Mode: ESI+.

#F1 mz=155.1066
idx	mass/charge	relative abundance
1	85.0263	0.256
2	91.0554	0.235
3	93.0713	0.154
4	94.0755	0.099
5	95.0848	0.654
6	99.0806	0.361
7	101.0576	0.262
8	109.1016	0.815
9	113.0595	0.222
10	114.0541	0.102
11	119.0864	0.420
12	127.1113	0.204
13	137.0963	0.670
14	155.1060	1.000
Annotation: C9H15O2+; most likely C9H14O2 as [M+H]+. No structure assigned. Likely class: Lactones. A better scan would help confirm this. It comes off at 3.4 min.
Candidates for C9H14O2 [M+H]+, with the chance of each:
- 0.14 5-pent-1-enyloxolan-2-one, CCCC=CC1CCC(=O)O1
- 0.03 5-(3-methylbut-1-enyl)oxolan-2-one, CC(C)C=CC1CCC(=O)O1
- 0.83 none of these
Assigned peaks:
- 95.0848: C7H11+ loss of C2H4O2
- 99.0806: C6H11O+ loss of C3H4O
- 109.1016: C8H13+ loss of CH2O2
- 113.0595: C6H9O2+ loss of C3H6
- 119.0864: C9H11+ loss of 2 H2O
- 127.1113: C8H15O+ loss of CO
- 137.0963: C9H13O+ loss of H2O
- 155.1060: C9H15O2+ precursor

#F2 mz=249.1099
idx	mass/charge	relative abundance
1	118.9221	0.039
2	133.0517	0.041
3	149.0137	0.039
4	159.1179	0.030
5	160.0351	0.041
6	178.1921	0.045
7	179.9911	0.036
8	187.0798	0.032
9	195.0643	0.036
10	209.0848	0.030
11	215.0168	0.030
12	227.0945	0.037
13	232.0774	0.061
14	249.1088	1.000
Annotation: Tentative composition C12H18NaO4+. A better scan would help confirm this. It comes off at 3.5 min.

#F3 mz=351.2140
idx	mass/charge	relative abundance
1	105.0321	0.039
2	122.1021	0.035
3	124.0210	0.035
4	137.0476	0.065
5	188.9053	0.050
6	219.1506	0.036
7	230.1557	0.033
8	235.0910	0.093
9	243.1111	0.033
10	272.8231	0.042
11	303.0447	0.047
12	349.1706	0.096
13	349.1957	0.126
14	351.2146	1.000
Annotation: Tentative composition C18H32NaO5+. The call may need more than this one scan. It comes off at 3.2 min.

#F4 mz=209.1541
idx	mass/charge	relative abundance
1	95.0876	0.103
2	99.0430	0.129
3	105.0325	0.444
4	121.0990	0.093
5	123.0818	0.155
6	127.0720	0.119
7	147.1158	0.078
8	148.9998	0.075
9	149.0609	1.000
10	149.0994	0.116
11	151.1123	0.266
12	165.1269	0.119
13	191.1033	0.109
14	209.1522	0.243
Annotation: The ion is C13H21O2+. A better scan would help confirm this. Some main peaks are unassigned, so the spectrum may be mixed. It comes off at 3.4 min.

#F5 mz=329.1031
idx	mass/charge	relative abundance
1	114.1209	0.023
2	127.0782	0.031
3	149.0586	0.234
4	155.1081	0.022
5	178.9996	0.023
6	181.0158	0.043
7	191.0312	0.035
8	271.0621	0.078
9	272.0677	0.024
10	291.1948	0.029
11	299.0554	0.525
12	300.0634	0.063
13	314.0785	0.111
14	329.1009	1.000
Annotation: Tentative composition C18H17O6+. It comes off at 3.6 min.
Assigned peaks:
- 299.0554: C16H11O6+ loss of C2H6
- 300.0634: C16H12O6+•
- 314.0785: C17H14O6+•
- 329.1009: C18H17O6+ precursor

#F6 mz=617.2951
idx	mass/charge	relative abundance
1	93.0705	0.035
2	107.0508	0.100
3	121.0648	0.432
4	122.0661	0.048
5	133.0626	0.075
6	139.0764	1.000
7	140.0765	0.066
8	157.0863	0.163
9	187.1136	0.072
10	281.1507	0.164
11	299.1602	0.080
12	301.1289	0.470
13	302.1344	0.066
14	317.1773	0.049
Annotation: Tentative composition C33H45O11+. A better scan would help confirm this. It comes off at 3.6 min.
Assigned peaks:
- 121.0648: C8H9O+
- 139.0764: C8H11O2+
- 157.0863: C8H13O3+
- 301.1289: C14H21O7+

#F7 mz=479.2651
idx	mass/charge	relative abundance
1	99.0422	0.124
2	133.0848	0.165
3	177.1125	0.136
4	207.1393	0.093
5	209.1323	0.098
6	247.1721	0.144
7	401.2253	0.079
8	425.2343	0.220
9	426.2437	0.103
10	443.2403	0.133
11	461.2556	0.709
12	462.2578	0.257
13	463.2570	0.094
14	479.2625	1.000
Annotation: The ion is C26H39O8+. A better scan would help confirm this. It comes off at 3.6 min.

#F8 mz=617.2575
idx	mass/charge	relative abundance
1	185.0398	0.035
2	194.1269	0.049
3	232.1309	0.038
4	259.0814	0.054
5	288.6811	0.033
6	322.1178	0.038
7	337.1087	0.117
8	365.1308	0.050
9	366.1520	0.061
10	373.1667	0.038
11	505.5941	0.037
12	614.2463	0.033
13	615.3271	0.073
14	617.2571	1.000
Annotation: Tentative composition C30H42NaO12+. A better scan would help confirm this. It comes off at 3.5 min.

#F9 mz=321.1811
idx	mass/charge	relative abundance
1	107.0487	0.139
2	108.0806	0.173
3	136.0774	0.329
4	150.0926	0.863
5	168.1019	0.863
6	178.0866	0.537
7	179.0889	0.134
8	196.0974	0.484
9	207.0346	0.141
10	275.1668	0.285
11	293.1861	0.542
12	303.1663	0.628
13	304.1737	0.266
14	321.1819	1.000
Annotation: C17H25N2O4+; most likely C17H24N2O4 as [M+H]+. No structure assigned. It comes off at 3.3 min.

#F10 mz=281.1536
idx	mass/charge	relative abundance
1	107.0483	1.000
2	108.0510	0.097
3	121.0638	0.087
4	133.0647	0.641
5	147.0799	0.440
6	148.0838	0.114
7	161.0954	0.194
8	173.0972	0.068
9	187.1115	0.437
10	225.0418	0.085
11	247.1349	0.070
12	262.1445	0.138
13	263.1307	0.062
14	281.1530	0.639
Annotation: The ion is C19H21O2+. A better scan would help confirm this. It comes off at 3.3 min.
Assigned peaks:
- 107.0483: C7H7O+
- 121.0638: C8H9O+
- 133.0647: C9H9O+
- 147.0799: C10H11O+
- 161.0954: C11H13O+
- 187.1115: C13H15O+ loss of C6H6O
- 281.1530: C19H21O2+ precursor

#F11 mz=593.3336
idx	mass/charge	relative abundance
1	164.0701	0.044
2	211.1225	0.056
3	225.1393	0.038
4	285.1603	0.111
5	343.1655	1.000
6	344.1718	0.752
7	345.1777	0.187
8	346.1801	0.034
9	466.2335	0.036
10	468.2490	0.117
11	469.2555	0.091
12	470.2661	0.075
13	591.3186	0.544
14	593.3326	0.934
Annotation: C33H45N4O6+; most likely C33H44N4O6 as [M+H]+. No structure assigned. Likely class: Tetrapyrroles and derivatives. It comes off at 3.5 min.
Candidates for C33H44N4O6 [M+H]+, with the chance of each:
- 0.12 CCC1=C(C)C(=O)NC1CC1=NC(=Cc2[nH]c(CC3NC(=O)C(CC)C3C)c(C)c2CCC(=O)O)C(CCC(=O)O)=C1C (in silico)
- 0.04 CCC=C(C)C(Cc1[nH]c(C=C2N=C(CC3NC(=O)C(C)=C3CC)C(C)=C2CCC(=O)O)c(CCC(=O)O)c1C)NC=O
- 0.84 none of these
Assigned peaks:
- 164.0701: C9H10NO2+
- 211.1225: C14H15N2+
- 285.1603: C17H21N2O2+
- 343.1655: C19H23N2O4+
- 344.1718: C19H24N2O4+•
- 468.2490: C26H34N3O5+
- 470.2661: C26H36N3O5+
- 593.3326: C33H45N4O6+ precursor

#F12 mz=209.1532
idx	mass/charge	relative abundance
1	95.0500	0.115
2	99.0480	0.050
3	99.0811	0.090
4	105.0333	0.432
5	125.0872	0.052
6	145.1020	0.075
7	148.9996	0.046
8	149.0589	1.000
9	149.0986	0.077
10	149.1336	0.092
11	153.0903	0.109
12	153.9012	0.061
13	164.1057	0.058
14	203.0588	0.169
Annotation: The ion is C13H21O2+. A better scan would help confirm this. Some main peaks are unassigned, so the spectrum may be mixed. It comes off at 3.3 min.

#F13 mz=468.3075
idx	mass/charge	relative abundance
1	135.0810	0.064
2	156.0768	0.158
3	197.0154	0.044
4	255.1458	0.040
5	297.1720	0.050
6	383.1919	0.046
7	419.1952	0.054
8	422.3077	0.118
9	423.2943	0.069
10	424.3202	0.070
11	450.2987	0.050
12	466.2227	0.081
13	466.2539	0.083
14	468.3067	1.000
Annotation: The ion is C24H42N3O6+. A better scan would help confirm this. It comes off at 3.4 min.

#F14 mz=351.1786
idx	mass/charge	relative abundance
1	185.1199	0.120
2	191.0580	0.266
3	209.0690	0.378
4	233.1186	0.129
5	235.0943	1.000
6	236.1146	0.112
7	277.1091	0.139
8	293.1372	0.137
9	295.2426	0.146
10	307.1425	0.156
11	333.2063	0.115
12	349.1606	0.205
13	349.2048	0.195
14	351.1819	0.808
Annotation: Tentative composition C17H28NaO6+. A better scan would help confirm this. It comes off at 3.3 min.

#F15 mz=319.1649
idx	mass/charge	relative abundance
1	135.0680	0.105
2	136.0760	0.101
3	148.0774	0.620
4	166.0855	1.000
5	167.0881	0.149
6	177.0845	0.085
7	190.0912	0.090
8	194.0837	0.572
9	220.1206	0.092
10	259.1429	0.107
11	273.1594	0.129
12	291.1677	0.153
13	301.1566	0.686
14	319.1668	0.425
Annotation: The ion is C17H23N2O4+. A better scan would help confirm this. It comes off at 3.2 min.

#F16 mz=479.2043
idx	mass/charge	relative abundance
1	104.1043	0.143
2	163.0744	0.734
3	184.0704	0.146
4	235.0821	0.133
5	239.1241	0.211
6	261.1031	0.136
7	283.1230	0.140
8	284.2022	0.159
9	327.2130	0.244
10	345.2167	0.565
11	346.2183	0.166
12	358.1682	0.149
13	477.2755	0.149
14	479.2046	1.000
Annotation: The ion is C26H32NaO7+. This ion alone may not settle the call. It comes off at 3.9 min.

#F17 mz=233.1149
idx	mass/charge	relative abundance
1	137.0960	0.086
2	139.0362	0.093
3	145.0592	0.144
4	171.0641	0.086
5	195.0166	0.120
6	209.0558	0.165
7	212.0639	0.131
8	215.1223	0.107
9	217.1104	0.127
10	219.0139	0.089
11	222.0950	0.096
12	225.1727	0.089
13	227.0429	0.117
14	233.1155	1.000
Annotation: Tentative composition C12H18NaO3+. A better scan would help confirm this. It comes off at 3.1 min.

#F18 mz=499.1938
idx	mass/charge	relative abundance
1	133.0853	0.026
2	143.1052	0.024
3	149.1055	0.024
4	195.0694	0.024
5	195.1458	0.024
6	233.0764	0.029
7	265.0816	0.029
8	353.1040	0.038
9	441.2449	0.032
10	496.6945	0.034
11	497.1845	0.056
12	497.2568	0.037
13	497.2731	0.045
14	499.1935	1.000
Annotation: Tentative composition C25H32NaO9+. This ion alone may not settle the call. It comes off at 3.1 min.

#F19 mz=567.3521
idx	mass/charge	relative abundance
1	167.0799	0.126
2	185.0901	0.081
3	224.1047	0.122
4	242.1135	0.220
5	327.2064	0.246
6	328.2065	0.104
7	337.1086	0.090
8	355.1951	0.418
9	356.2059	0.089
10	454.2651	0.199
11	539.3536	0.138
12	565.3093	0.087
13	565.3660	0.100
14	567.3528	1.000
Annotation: C27H47N6O7+; most likely C27H46N6O7 as [M+H]+. No structure assigned. A better scan would help confirm this. It comes off at 3.5 min.
Candidates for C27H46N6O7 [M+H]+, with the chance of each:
- 0.08 Cyclo(glycylleucylvalylleucylprolylseryl), CC(C)CC1N=C(O)C(C(C)C)N=C(O)C(CC(C)C)N=C(O)CN=C(O)C(CO)N=C(O)C2CCCN2C1=O
- 0.06 CCC(C)C1NC(=O)CNC(=O)C(CO)NC(=O)C2CCCN2C(=O)C(C(C)CC)NC(=O)C(C(C)C)NC1=O (in silico)
- 0.86 none of these
Assigned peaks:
- 167.0799: C6H9N5O+•
- 185.0901: C6H11N5O2+•
- 242.1135: C10H16N3O4+
- 327.2064: C20H27N2O2+
- 355.1951: C11H27N6O7+
- 356.2059: C18H30NO6+
- 454.2651: C21H36N5O6+
- 539.3536: C26H47N6O6+ loss of CO
- 567.3528: C27H47N6O7+ precursor

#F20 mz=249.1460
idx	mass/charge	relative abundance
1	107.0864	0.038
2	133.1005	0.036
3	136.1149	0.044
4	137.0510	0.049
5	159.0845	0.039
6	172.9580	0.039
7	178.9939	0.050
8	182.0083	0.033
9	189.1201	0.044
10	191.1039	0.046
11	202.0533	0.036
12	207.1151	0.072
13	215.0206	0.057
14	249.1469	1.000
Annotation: Tentative composition C13H22NaO3+. It comes off at 3.4 min.

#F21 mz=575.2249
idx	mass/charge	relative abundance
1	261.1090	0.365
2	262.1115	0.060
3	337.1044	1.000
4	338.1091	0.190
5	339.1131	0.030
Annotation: Tentative composition C31H36NaO9+. It comes off at 3.9 min.
Assigned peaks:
- 261.1090: C13H18NaO4+
- 337.1044: C18H18NaO5+

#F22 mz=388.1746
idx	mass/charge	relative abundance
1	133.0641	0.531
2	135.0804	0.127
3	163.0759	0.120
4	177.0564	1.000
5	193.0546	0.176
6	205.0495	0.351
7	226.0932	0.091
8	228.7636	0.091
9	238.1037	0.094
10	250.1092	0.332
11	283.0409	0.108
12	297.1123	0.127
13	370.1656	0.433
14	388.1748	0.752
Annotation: Tentative composition C21H26NO6+. A better scan would help confirm this. It comes off at 3.2 min.
Assigned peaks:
- 133.0641: C9H9O+
- 135.0804: C9H11O+
- 163.0759: C10H11O2+
- 177.0564: C13H7N+•
- 205.0495: C11H9O4+
- 297.1123: C18H17O4+ loss of C3H9NO2
- 370.1656: C21H24NO5+ loss of H2O
- 388.1748: C21H26NO6+ precursor

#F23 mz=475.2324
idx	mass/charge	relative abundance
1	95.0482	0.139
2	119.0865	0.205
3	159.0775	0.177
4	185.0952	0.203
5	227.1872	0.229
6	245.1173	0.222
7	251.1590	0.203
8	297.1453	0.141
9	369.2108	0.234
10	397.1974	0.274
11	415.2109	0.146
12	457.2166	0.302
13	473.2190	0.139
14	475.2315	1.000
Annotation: The ion is C26H35O8+. A better scan would help confirm this. It comes off at 3.8 min.

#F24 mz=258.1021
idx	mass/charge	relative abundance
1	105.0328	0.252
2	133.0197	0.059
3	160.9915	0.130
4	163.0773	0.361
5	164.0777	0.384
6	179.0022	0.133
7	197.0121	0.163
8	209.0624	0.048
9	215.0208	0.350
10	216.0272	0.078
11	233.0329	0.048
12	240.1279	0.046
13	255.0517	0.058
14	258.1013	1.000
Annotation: Probably not a sample metabolite as such: calcium adduct ion, CaC10H20NO4+. It comes off at 3.9 min.

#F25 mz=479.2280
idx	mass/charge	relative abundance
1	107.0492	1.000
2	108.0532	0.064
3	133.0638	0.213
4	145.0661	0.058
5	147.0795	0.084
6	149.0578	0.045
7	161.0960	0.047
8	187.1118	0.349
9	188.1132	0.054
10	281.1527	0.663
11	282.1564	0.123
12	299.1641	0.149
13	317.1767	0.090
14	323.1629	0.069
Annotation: C25H35O9+; most likely C25H34O9 as [M+H]+. No structure assigned. A better scan would help confirm this. It comes off at 3.0 min.
Candidates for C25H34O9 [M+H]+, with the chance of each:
- 0.31 OCC1OC(OC(CCc2ccc(O)cc2)CC(O)CCc2ccc(O)cc2)C(O)C(O)C1O
- 0.05 OCC1OC(OC(CCc2ccc(O)cc2)C(O)CCCc2ccc(O)cc2)C(O)C(O)C1O
- 0.04 OCC1OC(OC(CCCCc2ccc(O)c(O)c2)CCc2ccc(O)cc2)C(O)C(O)C1O
- 0.60 none of these
Assigned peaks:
- 107.0492: C7H7O+
- 147.0795: C10H11O+
- 161.0960: C11H13O+
- 187.1118: C13H15O+
- 281.1527: C19H21O2+
- 299.1641: C19H23O3+

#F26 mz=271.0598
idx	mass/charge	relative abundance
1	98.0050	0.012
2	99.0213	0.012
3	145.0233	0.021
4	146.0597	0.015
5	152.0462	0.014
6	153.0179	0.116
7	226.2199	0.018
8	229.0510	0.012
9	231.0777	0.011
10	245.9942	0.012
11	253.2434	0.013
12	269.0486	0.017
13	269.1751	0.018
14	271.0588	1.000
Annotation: Tentative composition C15H11O5+. It comes off at 3.8 min.

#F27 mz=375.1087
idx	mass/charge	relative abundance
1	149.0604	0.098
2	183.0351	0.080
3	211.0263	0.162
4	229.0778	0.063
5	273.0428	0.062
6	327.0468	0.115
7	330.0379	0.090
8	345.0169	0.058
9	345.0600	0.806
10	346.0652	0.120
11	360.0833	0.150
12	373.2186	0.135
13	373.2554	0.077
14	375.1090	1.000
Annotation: C19H19O8+; most likely C19H18O8 as [M+H]+. No structure assigned. Likely class: Flavonoids. It comes off at 3.7 min.
Assigned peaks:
- 149.0604: C9H9O2+
- 345.0600: C17H13O8+ loss of C2H6
- 360.0833: C18H16O8+•
- 375.1090: C19H19O8+ precursor

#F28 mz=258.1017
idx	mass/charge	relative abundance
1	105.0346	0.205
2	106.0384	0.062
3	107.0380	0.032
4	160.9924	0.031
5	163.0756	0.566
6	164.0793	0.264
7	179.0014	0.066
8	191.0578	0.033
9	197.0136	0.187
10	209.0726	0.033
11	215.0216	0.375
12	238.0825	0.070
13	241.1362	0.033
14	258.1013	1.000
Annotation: Probably not a sample metabolite as such: calcium adduct ion, CaC10H20NO4+. It comes off at 3.9 min.

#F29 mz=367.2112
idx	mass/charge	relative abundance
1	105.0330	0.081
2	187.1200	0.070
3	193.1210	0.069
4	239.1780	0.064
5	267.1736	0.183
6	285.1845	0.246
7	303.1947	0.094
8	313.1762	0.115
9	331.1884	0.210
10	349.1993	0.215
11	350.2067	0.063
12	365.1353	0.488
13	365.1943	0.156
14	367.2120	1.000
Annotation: C20H31O6+; most likely C20H30O6 as [M+H]+. No structure assigned. It comes off at 3.2 min.

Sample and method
Sample origin: Homo sapiens
Instrument: maXis
Material: feces
Project: Danone fermentation study
Keywords: fecal, fermentation, fermented foods
MassIVE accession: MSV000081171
